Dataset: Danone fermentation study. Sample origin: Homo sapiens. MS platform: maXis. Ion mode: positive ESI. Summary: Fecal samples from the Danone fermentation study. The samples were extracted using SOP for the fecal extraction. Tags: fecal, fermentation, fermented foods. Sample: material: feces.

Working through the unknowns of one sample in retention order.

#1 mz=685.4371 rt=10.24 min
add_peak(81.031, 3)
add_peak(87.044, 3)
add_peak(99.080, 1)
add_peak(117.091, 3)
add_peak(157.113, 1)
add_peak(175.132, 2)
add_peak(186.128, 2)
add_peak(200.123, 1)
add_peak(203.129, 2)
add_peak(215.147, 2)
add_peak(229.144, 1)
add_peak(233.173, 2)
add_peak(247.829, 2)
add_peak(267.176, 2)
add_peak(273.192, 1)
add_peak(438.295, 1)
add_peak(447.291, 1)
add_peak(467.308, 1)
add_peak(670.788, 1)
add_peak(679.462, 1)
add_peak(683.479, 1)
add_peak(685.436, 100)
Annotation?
Ion formula probably C42H63NaO4P+. This ion alone may not settle the call.

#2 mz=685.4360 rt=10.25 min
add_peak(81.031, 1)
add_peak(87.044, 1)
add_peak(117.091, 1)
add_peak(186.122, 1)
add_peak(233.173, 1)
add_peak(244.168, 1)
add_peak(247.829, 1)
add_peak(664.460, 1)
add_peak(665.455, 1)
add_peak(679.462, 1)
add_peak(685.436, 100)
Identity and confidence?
Ion formula probably C42H63NaO4P+. This ion alone may not settle the call.

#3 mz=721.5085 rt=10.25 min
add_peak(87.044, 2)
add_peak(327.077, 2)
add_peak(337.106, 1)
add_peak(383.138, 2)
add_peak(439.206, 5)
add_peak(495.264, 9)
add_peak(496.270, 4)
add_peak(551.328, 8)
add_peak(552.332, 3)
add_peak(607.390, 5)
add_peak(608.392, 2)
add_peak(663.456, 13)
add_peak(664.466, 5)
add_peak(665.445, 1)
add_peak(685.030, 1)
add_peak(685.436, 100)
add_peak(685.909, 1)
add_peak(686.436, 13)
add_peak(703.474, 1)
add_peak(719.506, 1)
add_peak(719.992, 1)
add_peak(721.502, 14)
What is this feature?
Ion formula probably C44H70N2O4P+. This ion alone may not settle the call. Some main peaks are unassigned, so the spectrum may be mixed.

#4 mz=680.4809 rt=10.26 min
add_peak(87.044, 9)
add_peak(117.090, 8)
add_peak(186.125, 6)
add_peak(215.144, 7) "C15H19O+"
add_peak(327.084, 14)
add_peak(337.104, 24)
add_peak(365.137, 52)
add_peak(383.142, 21)
add_peak(384.147, 8)
add_peak(439.201, 38) "C26H32O4P+"
add_peak(440.208, 15)
add_peak(495.266, 57) "C30H40O4P+ (C12H27N lost)"
add_peak(496.273, 25) "C30H41O4P+•"
add_peak(551.330, 46) "C34H48O4P+ (C8H19N lost)"
add_peak(552.325, 26) "C33H47NO4P+ (C9H20 lost)"
add_peak(607.391, 37) "C38H56O4P+ (C4H11N lost)"
add_peak(608.401, 20) "C38H57O4P+•"
add_peak(663.455, 100) "C42H64O4P+ (NH3 lost)"
add_peak(664.460, 48)
add_peak(665.462, 8)
add_peak(677.406, 33)
add_peak(678.416, 7)
Which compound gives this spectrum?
Ion formula probably C42H67NO4P+. Class: Organic phosphoric acids and derivatives. Confidence 0.87.

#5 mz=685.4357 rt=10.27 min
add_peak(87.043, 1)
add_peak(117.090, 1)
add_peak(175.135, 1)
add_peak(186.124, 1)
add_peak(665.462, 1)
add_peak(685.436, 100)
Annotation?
Ion formula probably C42H63NaO4P+. This ion alone may not settle the call.

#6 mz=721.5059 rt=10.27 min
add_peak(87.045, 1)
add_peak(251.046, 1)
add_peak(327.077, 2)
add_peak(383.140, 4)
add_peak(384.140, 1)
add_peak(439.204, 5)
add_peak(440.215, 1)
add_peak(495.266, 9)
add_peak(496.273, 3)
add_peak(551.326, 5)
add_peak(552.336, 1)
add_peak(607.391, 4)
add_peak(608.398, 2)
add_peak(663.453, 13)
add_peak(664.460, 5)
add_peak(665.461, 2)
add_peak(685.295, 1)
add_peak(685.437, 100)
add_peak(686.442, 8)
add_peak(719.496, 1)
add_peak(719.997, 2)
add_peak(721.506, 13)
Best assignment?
Ion formula probably C44H70N2O4P+. This ion alone may not settle the call. Some main peaks are unassigned, so the spectrum may be mixed.

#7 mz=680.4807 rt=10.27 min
add_peak(87.044, 10)
add_peak(117.093, 13)
add_peak(251.045, 8) "C12H12O4P+"
add_peak(327.081, 13)
add_peak(337.104, 20)
add_peak(365.137, 35)
add_peak(366.140, 8)
add_peak(383.146, 18)
add_peak(439.204, 34) "C26H32O4P+"
add_peak(440.206, 13)
add_peak(495.264, 56) "C30H40O4P+ (C12H27N lost)"
add_peak(496.269, 18)
add_peak(497.275, 6)
add_peak(551.328, 41) "C34H48O4P+ (C8H19N lost)"
add_peak(552.332, 15)
add_peak(607.393, 37) "C38H56O4P+ (C4H11N lost)"
add_peak(608.390, 14)
add_peak(663.455, 100) "C42H64O4P+ (NH3 lost)"
add_peak(664.457, 34)
add_peak(665.461, 11)
add_peak(677.408, 16)
add_peak(678.416, 10)
Identity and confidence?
Likely Tris(2,4-di-tert-butylphenyl)phosphate, CC(C)(C)c1ccc(OP(=O)(Oc2ccc(C(C)(C)C)cc2C(C)(C)C)Oc2ccc(C(C)(C)C)cc2C(C)(C)C)c(C(C)(C)C)c1 (C42H63O4P, [M+NH4]+). Class: Organic phosphoric acids and derivatives. Confidence 0.82.
Candidates for C42H63O4P [M+NH4]+, with the chance of each: 0.82 Tris(2,4-di-tert-butylphenyl)phosphate, CC(C)(C)c1ccc(OP(=O)(Oc2ccc(C(C)(C)C)cc2C(C)(C)C)Oc2ccc(C(C)(C)C)cc2C(C)(C)C)c(C(C)(C)C)c1; 0.18 not listed

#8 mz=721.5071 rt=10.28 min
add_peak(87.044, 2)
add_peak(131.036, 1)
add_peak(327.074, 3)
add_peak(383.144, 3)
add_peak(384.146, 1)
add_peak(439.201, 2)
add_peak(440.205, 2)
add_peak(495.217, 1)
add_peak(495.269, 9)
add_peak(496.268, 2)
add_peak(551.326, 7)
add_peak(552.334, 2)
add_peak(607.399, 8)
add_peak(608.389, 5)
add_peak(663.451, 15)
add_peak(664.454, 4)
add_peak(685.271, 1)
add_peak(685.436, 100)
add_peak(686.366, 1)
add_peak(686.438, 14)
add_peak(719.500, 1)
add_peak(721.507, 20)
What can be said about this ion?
Ion formula probably C44H70N2O4P+. This ion alone may not settle the call. Some main peaks are unassigned, so the spectrum may be mixed.

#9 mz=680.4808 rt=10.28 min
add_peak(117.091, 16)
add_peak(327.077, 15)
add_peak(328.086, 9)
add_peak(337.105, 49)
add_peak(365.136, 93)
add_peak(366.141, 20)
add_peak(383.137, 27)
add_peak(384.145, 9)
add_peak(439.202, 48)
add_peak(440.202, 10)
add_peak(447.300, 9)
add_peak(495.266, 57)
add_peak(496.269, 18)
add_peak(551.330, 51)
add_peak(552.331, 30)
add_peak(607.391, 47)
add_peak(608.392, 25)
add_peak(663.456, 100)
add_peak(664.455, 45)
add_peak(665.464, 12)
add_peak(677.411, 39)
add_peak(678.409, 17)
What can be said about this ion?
Likely Tris(2,4-di-tert-butylphenyl)phosphate, CC(C)(C)c1ccc(OP(=O)(Oc2ccc(C(C)(C)C)cc2C(C)(C)C)Oc2ccc(C(C)(C)C)cc2C(C)(C)C)c(C(C)(C)C)c1 (C42H63O4P, [M+NH4]+).

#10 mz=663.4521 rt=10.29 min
add_peak(87.044, 9)
add_peak(251.047, 18) "C12H12O4P+"
add_peak(252.051, 7)
add_peak(287.183, 7)
add_peak(307.109, 10) "C16H20O4P+"
add_peak(327.075, 34)
add_peak(383.140, 30) "C22H24O4P+"
add_peak(384.146, 17)
add_peak(437.276, 6)
add_peak(439.202, 33) "C26H32O4P+"
add_peak(440.196, 11)
add_peak(495.264, 73) "C30H40O4P+ (C12H24 lost)"
add_peak(496.272, 21) "C30H41O4P+•"
add_peak(497.270, 9)
add_peak(551.333, 53)
add_peak(552.336, 16)
add_peak(553.334, 12)
add_peak(607.390, 43) "C38H56O4P+ (C4H8 lost)"
add_peak(608.402, 20)
add_peak(625.916, 7)
add_peak(661.455, 10)
add_peak(663.451, 100) "C42H64O4P+ (precursor)"
What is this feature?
Likely Tris(2,4-di-tert-butylphenyl)phosphate, CC(C)(C)c1ccc(OP(=O)(Oc2ccc(C(C)(C)C)cc2C(C)(C)C)Oc2ccc(C(C)(C)C)cc2C(C)(C)C)c(C(C)(C)C)c1 (C42H63O4P, [M+H]+). Class: Organic phosphoric acids and derivatives. Confidence 0.78.
Candidates for C42H63O4P [M+H]+, with the chance of each: 0.78 Tris(2,4-di-tert-butylphenyl)phosphate, CC(C)(C)c1ccc(OP(=O)(Oc2ccc(C(C)(C)C)cc2C(C)(C)C)Oc2ccc(C(C)(C)C)cc2C(C)(C)C)c(C(C)(C)C)c1; 0.22 not listed

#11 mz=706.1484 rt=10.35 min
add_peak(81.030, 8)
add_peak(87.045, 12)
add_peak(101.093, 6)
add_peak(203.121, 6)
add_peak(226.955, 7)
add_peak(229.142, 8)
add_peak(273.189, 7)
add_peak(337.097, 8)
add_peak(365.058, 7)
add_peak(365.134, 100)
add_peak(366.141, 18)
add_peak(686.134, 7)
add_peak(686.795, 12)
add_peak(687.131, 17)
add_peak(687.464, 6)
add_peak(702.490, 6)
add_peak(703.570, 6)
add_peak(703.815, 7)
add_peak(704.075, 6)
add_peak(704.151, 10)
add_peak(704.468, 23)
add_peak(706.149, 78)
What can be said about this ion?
No confident match or formula.

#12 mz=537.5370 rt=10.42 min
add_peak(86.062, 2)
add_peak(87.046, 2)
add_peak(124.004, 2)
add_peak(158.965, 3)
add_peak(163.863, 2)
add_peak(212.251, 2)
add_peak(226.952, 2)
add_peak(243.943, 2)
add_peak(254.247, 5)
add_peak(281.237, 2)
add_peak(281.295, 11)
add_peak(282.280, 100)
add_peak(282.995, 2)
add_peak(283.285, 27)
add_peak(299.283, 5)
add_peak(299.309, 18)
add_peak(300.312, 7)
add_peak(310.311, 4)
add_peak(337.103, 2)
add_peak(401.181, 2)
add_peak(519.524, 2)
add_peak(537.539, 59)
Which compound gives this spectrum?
Tentative formulas, best first: C34H69N2O2+ (61% of fragment height).

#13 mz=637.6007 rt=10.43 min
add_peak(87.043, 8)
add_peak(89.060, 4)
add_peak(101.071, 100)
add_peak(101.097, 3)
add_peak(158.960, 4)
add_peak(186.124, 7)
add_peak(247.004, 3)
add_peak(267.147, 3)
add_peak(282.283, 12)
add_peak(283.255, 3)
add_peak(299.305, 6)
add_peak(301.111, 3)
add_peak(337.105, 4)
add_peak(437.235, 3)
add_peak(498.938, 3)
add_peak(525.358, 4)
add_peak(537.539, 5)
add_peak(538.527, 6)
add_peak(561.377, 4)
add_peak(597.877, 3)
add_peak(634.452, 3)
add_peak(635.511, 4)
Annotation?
Reads as inorganic or metal-containing ion. A better scan would help confirm this. Confidence 0.77.

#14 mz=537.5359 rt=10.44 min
add_peak(254.249, 2)
add_peak(271.275, 1)
add_peak(281.296, 23) "C18H37N2+"
add_peak(282.280, 100) "C18H36NO+"
add_peak(283.284, 18)
add_peak(284.292, 2)
add_peak(299.306, 26) "C18H39N2O+"
add_peak(300.309, 5)
add_peak(310.309, 1)
add_peak(327.334, 1)
add_peak(519.522, 2)
add_peak(537.535, 82) "C34H69N2O2+ (precursor)"
Annotation?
[M+H]+ of C34H68N2O2; a weak lead is N-[2-(hexadecanoylamino)ethyl]hexadecanamide, CCCCCCCCCCCCCCCC(=O)NCCNC(=O)CCCCCCCCCCCCCCC or something close to it. Class: Fatty Acyls. Confidence 0.68.
Candidates for C34H68N2O2 [M+H]+, with the chance of each: 0.68 N-[2-(hexadecanoylamino)ethyl]hexadecanamide, CCCCCCCCCCCCCCCC(=O)NCCNC(=O)CCCCCCCCCCCCCCC; 0.32 not listed

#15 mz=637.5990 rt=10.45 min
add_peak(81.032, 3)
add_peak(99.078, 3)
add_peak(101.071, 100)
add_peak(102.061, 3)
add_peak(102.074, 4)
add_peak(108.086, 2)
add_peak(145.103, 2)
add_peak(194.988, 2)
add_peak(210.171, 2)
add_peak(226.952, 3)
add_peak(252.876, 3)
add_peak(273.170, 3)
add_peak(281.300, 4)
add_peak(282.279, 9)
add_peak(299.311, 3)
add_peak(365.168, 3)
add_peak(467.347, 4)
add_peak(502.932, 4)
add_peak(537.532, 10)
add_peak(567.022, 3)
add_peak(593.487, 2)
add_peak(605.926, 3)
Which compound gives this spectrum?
Reads as inorganic or metal-containing ion. A better scan would help confirm this. Confidence 0.78.

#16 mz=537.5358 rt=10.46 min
add_peak(281.295, 19) "C18H37N2+"
add_peak(282.280, 100) "C18H36NO+"
add_peak(283.284, 18)
add_peak(284.286, 3)
add_peak(299.307, 22)
add_peak(300.307, 4)
add_peak(310.312, 2)
add_peak(537.536, 81) "C34H69N2O2+ (precursor)"
Identity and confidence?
[M+H]+ of C34H68N2O2; a weak lead is N-[2-(hexadecanoylamino)ethyl]hexadecanamide, CCCCCCCCCCCCCCCC(=O)NCCNC(=O)CCCCCCCCCCCCCCC or something close to it. Class: Fatty Acyls. Confidence 0.68.
Candidates for C34H68N2O2 [M+H]+, with the chance of each: 0.68 N-[2-(hexadecanoylamino)ethyl]hexadecanamide, CCCCCCCCCCCCCCCC(=O)NCCNC(=O)CCCCCCCCCCCCCCC; 0.32 not listed

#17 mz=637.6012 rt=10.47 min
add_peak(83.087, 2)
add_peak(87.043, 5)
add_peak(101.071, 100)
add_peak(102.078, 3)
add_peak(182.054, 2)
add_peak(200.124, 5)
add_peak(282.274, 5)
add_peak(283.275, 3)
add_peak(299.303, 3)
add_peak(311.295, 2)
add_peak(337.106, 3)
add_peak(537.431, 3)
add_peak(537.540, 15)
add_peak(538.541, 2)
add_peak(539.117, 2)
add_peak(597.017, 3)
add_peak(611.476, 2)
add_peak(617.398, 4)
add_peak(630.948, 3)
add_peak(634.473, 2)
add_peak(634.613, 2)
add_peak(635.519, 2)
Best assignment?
Reads as inorganic or metal-containing ion. A better scan would help confirm this. Confidence 0.76.

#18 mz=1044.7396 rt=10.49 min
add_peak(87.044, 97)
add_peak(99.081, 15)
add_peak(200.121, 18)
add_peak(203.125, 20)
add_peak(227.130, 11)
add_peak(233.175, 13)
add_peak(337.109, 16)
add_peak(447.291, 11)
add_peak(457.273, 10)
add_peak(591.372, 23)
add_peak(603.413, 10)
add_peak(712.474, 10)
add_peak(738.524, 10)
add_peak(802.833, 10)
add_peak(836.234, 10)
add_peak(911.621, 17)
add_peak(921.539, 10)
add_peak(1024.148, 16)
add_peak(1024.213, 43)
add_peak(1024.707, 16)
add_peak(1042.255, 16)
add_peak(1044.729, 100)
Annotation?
By mass alone: 99.081 C6H11O+, 87.044 C4H7O2+.

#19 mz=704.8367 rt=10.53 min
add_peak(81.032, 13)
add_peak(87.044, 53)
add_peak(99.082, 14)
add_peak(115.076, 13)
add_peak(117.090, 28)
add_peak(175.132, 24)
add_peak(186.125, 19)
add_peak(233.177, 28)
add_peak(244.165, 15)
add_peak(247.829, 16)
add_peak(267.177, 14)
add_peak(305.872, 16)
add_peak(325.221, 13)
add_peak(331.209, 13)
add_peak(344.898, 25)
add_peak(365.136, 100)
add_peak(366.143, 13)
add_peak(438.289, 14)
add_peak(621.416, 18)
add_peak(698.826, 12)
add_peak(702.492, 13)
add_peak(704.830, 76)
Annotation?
By mass alone: 115.076 C6H11O2+, 87.044 C4H7O2+.

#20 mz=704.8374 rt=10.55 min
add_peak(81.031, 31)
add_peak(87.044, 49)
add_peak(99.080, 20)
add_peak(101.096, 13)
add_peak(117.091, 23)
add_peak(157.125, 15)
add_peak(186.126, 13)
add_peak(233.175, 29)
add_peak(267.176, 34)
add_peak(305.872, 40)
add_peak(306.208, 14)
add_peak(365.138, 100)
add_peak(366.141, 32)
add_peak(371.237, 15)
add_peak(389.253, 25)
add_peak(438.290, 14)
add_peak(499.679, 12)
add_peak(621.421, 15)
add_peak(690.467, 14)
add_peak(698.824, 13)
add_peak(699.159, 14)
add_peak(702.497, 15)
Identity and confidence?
By mass alone: 117.091 C6H13O2+, 101.096 C6H13O+, 87.044 C4H7O2+.

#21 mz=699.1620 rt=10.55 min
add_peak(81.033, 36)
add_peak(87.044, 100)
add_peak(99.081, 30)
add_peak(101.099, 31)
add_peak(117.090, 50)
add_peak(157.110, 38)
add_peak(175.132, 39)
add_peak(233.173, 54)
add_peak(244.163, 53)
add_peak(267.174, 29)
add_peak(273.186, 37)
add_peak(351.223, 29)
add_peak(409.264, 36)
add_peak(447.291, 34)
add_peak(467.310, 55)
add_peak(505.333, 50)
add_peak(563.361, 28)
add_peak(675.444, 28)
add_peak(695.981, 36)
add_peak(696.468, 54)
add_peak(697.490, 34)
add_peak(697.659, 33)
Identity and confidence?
By mass alone: 99.081 C6H11O+, 87.044 C4H7O2+.

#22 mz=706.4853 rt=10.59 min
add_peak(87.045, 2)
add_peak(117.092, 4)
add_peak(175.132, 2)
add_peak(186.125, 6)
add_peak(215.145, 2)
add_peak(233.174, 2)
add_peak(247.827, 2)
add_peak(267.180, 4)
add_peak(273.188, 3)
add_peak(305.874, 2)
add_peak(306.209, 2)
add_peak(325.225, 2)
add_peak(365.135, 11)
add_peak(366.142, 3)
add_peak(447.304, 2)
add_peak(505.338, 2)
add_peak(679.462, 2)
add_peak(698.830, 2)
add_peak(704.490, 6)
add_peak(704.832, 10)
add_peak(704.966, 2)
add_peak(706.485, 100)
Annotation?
By mass alone: 117.092 C6H13O2+, 87.045 C4H7O2+.
